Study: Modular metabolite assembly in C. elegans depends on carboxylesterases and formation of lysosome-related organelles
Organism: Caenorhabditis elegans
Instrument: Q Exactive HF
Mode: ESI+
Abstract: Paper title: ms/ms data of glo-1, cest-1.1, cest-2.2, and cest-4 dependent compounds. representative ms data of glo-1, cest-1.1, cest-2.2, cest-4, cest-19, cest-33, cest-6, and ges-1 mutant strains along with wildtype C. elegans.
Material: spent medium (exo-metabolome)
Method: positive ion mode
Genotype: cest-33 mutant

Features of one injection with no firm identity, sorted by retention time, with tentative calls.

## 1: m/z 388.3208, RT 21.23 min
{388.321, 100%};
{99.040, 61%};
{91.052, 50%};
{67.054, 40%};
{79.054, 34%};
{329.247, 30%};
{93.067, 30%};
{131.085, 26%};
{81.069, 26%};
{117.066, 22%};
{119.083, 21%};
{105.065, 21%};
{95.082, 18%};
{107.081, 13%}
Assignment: The ion is C25H42NO2+.

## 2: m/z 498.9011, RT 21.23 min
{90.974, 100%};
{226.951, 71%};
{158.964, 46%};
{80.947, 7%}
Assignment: Reads as salt cluster ion (C7H3O10F6Na6+). Estimated probability 0.96.

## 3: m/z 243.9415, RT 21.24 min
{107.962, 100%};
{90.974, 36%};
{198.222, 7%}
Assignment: Likely inorganic or metal-containing ion. Estimated probability 0.80.

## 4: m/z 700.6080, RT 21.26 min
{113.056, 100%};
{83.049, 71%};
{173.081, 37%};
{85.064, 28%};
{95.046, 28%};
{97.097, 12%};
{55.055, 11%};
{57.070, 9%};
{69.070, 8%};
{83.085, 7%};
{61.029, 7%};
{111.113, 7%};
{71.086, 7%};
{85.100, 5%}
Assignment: C41H82NO7+; most likely C41H78O7 as [M+NH4]+. No structure assigned. Estimated probability 0.91.
Fragment ions: m/z 173.081 C8H13O4+ | m/z 85.100 C6H13+ | m/z 85.064 C5H9O+ | m/z 83.085 C6H11+ | m/z 83.049 C5H7O+ | m/z 71.086 C5H11+ | m/z 69.070 C5H9+ | m/z 61.029 C2H5O2+ | m/z 57.070 C4H9+ | m/z 55.055 C4H7+

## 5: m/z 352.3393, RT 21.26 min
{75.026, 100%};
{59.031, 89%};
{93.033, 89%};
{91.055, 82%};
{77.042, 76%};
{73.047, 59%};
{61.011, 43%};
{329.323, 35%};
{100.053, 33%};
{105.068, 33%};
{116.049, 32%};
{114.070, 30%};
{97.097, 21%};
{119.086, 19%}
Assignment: By mass alone: 116.049 C8H6N+, 93.033 C6H5O+. No confident formula. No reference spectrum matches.

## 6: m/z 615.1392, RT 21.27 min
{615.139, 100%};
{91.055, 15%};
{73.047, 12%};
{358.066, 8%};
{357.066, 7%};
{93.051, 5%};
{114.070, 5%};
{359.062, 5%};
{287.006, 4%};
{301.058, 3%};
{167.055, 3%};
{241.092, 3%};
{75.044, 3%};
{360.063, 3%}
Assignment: By mass alone: 167.055 C6H7N4O2+, 75.044 C3H7O2+. No confident formula. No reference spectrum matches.

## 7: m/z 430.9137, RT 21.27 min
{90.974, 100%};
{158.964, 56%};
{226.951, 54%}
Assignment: Reads as salt cluster ion (C6H6O12Na7+). Estimated probability 0.84.

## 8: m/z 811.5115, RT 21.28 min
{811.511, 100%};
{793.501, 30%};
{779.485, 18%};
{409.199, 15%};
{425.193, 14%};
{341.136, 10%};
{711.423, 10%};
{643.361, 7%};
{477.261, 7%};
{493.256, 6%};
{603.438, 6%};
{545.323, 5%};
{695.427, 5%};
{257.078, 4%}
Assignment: No confident formula. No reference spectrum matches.
